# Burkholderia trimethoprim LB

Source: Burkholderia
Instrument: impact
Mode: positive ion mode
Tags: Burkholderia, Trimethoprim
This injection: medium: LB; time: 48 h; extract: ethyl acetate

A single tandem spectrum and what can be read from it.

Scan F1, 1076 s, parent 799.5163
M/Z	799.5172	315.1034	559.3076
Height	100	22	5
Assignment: Likely formula C41H76O13 ([M+Na]+, ion C41H76NaO13+). A better scan would help confirm this.
Peak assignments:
- 315.1034: C12H20NaO8+
- 799.5172: C41H76NaO13+ precursor
